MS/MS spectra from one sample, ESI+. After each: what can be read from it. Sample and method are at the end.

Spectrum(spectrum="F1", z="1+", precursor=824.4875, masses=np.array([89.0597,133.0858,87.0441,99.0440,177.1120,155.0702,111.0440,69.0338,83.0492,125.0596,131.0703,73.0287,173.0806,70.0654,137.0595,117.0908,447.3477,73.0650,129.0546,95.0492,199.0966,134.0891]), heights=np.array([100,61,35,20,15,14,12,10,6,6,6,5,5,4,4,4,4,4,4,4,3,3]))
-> Best ion formula, uncertain: C36H74NO19+. It comes off at 163 s.
Candidates for C36H70O19 [M+NH4]+, with the chance of each: OCCOCCOCCOCCOCCOCCOCCOCCOC1COC2C(OCCOCCOCCOCCOCCOCCOCCO)COC12 (in silico) 9%; OCCOCCOCCOCCOCCOCCOCCOCCOCCOC1COC2C(OCCOCCOCCOCCOCCOCCO)COC12 (in silico) 3%; not listed 88%
Annotated peaks: 69.0338: C4H5O+; 73.0287: C3H5O2+; 83.0492: C5H7O+; 87.0441: C4H7O2+; 89.0597: C4H9O2+; 99.0440: C5H7O2+; 111.0440: C6H7O2+; 117.0908: C6H13O2+; 125.0596: C7H9O2+; 131.0703: C6H11O3+; 133.0858: C6H13O3+; 137.0595: C8H9O2+; 155.0702: C8H11O3+; 173.0806: C8H13O4+; 177.1120: C8H17O4+

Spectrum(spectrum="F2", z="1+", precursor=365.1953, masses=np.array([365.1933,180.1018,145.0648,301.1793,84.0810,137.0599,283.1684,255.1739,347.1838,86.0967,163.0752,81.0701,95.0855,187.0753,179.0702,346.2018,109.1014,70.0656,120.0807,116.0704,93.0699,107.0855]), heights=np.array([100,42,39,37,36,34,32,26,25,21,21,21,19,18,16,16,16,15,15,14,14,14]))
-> Mass differences fit H2O to 347.1838, CH2O2 + H2O to 301.1793. By mass alone: 120.0807 C8H10N+, 116.0704 C5H10NO2+, 109.1014 C8H13+, 107.0855 C8H11+, 95.0855 C7H11+, 93.0699 C7H9+, 86.0967 C5H12N+, 84.0810 C5H10N+, 81.0701 C6H9+, 70.0656 C4H8N+. Often a marker: 120.0807 (phenylalanine immonium), 86.0967 (leucine or isoleucine immonium), 84.0810 (lysine or pipecolate immonium); isomers are possible. It comes off at 164 s.

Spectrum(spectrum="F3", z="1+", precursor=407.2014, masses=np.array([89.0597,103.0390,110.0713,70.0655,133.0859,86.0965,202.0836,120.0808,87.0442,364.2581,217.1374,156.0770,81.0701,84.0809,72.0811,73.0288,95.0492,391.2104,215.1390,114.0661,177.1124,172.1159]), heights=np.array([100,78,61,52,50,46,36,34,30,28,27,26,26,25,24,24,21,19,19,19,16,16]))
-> Best ion formula, uncertain: C16H28N6NaO5+. This spectrum alone may not be enough to confirm it. It comes off at 164 s.
Annotated peaks: 70.0655: C4H8N+; 72.0811: C4H10N+; 73.0288: C3H5O2+; 81.0701: C6H9+; 84.0809: C5H10N+; 86.0965: C5H12N+; 87.0442: C4H7O2+; 89.0597: C4H9O2+; 95.0492: C6H7O+; 103.0390: C4H7O3+; 110.0713: C5H8N3+; 114.0661: C4H8N3O+; 120.0808: C8H10N+; 133.0859: C6H13O3+; 156.0770: C6H10N3O2+; 177.1124: C8H17O4+; 202.0836: C10H13NNaO2+; 215.1390: C10H19N2O3+ (C6H9N4NaO2 lost)

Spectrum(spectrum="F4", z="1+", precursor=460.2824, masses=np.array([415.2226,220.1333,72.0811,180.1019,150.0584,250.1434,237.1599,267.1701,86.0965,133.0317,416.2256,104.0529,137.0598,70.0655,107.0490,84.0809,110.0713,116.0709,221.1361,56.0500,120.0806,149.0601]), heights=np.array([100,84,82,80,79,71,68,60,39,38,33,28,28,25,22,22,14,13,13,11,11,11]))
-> By mass alone: 120.0806 C8H10N+, 116.0709 C5H10NO2+, 86.0965 C5H12N+, 84.0809 C5H10N+, 72.0811 C4H10N+, 70.0655 C4H8N+, 56.0500 C3H6N+. Often a marker: 86.0965 (leucine or isoleucine immonium), 84.0809 (lysine or pipecolate immonium), 70.0655 (proline immonium); isomers are possible. It comes off at 166 s.

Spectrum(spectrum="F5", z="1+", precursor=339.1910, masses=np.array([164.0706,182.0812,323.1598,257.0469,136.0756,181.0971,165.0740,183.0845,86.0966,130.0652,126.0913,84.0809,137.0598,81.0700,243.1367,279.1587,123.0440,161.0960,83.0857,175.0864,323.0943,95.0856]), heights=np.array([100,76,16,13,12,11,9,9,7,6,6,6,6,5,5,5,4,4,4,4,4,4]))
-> Best ion formula, uncertain: C20H28NaO3+. Another ion of the same compound would help confirm this. Some main peaks are unassigned, so the spectrum may be mixed. It comes off at 167 s.

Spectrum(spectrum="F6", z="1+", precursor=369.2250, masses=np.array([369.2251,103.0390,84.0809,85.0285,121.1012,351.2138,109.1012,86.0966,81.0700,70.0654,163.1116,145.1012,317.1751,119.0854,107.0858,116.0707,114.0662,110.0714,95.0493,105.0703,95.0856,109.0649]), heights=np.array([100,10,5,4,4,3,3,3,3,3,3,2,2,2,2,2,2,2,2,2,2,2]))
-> Mass differences fit H2O to 351.2138. By mass alone: 145.1012 C11H13+, 121.1012 C9H13+, 119.0854 C9H11+, 116.0707 C5H10NO2+, 109.1012 C8H13+, 109.0649 C7H9O+, 107.0858 C8H11+, 105.0703 C8H9+, 103.0390 C4H7O3+, 95.0856 C7H11+, 95.0493 C6H7O+, 86.0966 C5H12N+, 85.0285 C4H5O2+, 84.0809 C5H10N+, 81.0700 C6H9+, 70.0654 C4H8N+. Often a marker: 86.0966 (leucine or isoleucine immonium), 84.0809 (lysine or pipecolate immonium), 70.0654 (proline immonium); isomers are possible. It comes off at 168 s.

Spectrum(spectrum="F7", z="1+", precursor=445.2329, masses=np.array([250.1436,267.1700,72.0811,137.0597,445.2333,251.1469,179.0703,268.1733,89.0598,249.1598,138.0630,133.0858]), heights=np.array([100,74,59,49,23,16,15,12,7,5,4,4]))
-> Tentatively JBIR-94, COc1cc(CCC(=O)NCCCCNC(=O)CCc2ccc(O)c(OC)c2)ccc1O (C24H32N2O6, [M+H]+). Class: Phenols. It comes off at 168 s.
Candidates for C24H32N2O6 [M+H]+, with the chance of each: JBIR-94, COc1cc(CCC(=O)NCCCCNC(=O)CCc2ccc(O)c(OC)c2)ccc1O 70%; not listed 30%
Annotated peaks: 72.0811: C4H10N+; 137.0597: C8H9O2+; 179.0703: C10H11O3+; 249.1598: C14H21N2O2+ (C10H12O4 lost); 250.1436: C14H20NO3+ (C10H13NO3 lost); 267.1700: C14H23N2O3+ (C10H10O3 lost); 445.2333: precursor

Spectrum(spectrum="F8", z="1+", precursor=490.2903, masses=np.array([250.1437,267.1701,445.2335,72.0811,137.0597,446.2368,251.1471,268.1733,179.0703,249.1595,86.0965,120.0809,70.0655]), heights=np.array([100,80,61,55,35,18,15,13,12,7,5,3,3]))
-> Best ion formula, uncertain: C26H40N3O6+. It comes off at 169 s.
Annotated peaks: 72.0811: C4H10N+; 86.0965: C5H12N+; 137.0597: C8H9O2+; 179.0703: C10H11O3+; 249.1595: C14H21N2O2+; 250.1437: C14H20NO3+; 267.1701: C14H23N2O3+; 445.2335: C24H33N2O6+ (C2H7N lost)

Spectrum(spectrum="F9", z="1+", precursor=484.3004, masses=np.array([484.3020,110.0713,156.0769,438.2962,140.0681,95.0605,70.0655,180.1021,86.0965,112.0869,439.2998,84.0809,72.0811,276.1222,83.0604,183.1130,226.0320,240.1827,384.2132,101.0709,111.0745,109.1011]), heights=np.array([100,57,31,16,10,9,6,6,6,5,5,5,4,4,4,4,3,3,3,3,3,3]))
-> Ion C24H42N3O7+, likely [M+H]+ of C24H41N3O7; structure open. Class: Carboxylic acids and derivatives. A better scan would help confirm this. It comes off at 170 s.
Annotated peaks: 70.0655: C4H8N+; 72.0811: C4H10N+; 83.0604: C4H7N2+; 84.0809: C5H10N+; 86.0965: C5H12N+; 95.0605: C5H7N2+; 101.0709: C4H9N2O+; 109.1011: C8H13+; 110.0713: C5H8N3+; 112.0869: C5H10N3+; 156.0769: C6H10N3O2+; 180.1021: C10H14NO2+; 183.1130: C9H15N2O2+; 384.2132: C18H30N3O6+ (C6H12O lost); 438.2962: C23H40N3O5+ (CH2O2 lost); 484.3020: precursor

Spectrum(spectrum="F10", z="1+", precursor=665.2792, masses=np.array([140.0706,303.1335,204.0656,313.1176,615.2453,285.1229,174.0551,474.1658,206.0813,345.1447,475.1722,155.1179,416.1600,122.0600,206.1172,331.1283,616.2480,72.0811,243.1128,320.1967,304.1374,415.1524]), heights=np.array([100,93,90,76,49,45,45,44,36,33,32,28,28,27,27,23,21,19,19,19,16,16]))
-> Best ion formula, uncertain: C34H41N4O10+. It comes off at 171 s.
Annotated peaks: 72.0811: C4H10N+; 122.0600: C7H8NO+; 140.0706: C7H10NO2+; 155.1179: C8H15N2O+; 174.0551: C10H8NO2+; 204.0656: C11H10NO3+; 206.0813: C11H12NO3+; 206.1172: C12H16NO2+; 243.1128: C14H15N2O2+; 285.1229: C16H17N2O3+; 303.1335: C16H19N2O4+; 313.1176: C17H17N2O4+; 320.1967: C17H26N3O3+; 331.1283: C17H19N2O5+; 345.1447: C18H21N2O5+; 416.1600: C24H22N3O4+; 474.1658: C26H24N3O6+ (C8H17NO4 lost); 475.1722: C23H27N2O9+ (C11H14N2O lost); 615.2453: C33H35N4O8+ (CH6O2 lost)

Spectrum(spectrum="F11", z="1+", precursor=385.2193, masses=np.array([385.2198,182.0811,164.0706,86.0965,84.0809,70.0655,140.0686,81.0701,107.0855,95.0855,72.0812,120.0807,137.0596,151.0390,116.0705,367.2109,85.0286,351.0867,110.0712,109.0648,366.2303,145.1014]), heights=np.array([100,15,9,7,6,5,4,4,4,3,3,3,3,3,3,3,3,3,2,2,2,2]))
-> By mass alone: 145.1014 C11H13+, 120.0807 C8H10N+, 116.0705 C5H10NO2+, 110.0712 C5H8N3+, 109.0648 C7H9O+, 107.0855 C8H11+, 95.0855 C7H11+, 86.0965 C5H12N+, 85.0286 C4H5O2+, 84.0809 C5H10N+, 81.0701 C6H9+, 72.0812 C4H10N+, 70.0655 C4H8N+. Often a marker: 120.0807 (phenylalanine immonium), 110.0712 (histidine immonium), 86.0965 (leucine or isoleucine immonium); isomers are possible. Tentative formulas, best first: C16H29N6O5+ (score 0.26, explains 88%). It comes off at 172 s.

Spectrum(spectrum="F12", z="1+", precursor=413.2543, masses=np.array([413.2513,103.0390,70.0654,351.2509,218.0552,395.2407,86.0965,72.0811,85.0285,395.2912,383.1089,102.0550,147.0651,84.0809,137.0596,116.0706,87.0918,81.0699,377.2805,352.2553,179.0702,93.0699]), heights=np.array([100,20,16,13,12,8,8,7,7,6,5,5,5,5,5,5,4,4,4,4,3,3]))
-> By mass alone: 116.0706 C5H10NO2+, 103.0390 C4H7O3+, 102.0550 C4H8NO2+, 93.0699 C7H9+, 87.0918 C4H11N2+, 86.0965 C5H12N+, 85.0285 C4H5O2+, 84.0809 C5H10N+, 81.0699 C6H9+, 72.0811 C4H10N+, 70.0654 C4H8N+. Often a marker: 86.0965 (leucine or isoleucine immonium), 84.0809 (lysine or pipecolate immonium), 70.0654 (proline immonium); isomers are possible. Tentative formulas, best first: C23H33N4O3+ (score 0.46, explains 74%). It comes off at 173 s.

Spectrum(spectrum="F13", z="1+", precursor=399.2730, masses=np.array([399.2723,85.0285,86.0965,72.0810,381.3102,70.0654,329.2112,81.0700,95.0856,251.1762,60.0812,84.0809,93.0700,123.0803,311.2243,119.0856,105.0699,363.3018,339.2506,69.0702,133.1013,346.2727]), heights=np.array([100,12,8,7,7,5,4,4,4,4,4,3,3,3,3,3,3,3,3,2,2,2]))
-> Mass differences fit C2H4O2 to 339.2506. By mass alone: 133.1013 C10H13+, 119.0856 C9H11+, 105.0699 C8H9+, 95.0856 C7H11+, 93.0700 C7H9+, 86.0965 C5H12N+, 85.0285 C4H5O2+, 84.0809 C5H10N+, 81.0700 C6H9+, 72.0810 C4H10N+, 70.0654 C4H8N+, 69.0702 C5H9+, 60.0812 C3H10N+. Often a marker: 86.0965 (leucine or isoleucine immonium), 85.0285 (the acylcarnitine marker), 84.0809 (lysine or pipecolate immonium); isomers are possible. It comes off at 174 s.

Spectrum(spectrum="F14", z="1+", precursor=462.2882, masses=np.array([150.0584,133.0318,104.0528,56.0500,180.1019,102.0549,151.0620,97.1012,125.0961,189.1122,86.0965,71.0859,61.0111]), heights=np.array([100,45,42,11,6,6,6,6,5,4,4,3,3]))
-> Best ion formula, uncertain: C23H44NO6S+. It comes off at 175 s.
Annotated peaks: 56.0500: C3H6N+; 86.0965: C5H12N+; 97.1012: C7H13+; 102.0549: C4H8NO2+; 104.0528: C4H10NS+; 125.0961: C8H13O+; 133.0318: C5H9O2S+; 150.0584: C5H12NO2S+; 180.1019: C10H14NO2+; 189.1122: C9H17O4+

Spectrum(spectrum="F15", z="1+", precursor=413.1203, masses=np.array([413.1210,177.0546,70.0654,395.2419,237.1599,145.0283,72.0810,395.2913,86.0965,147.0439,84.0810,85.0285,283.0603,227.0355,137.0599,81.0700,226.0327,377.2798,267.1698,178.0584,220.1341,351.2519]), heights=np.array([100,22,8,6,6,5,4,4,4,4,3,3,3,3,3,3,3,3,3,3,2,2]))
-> By mass alone: 86.0965 C5H12N+, 85.0285 C4H5O2+, 84.0810 C5H10N+, 81.0700 C6H9+, 72.0810 C4H10N+, 70.0654 C4H8N+. Often a marker: 86.0965 (leucine or isoleucine immonium), 70.0654 (proline immonium); isomers are possible. Tentative formulas, best first: C17H21N2O10+ (score 0.12, explains 81%). It comes off at 176 s.

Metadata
Organism: Mus musculus
Acquired on: Q Exactive
Preparation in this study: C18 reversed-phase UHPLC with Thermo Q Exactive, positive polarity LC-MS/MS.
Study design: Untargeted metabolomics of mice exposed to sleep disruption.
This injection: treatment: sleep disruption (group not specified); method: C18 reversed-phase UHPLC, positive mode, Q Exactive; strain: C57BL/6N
Dataset: ONR MouseStudy
Keywords: Sleep disruption
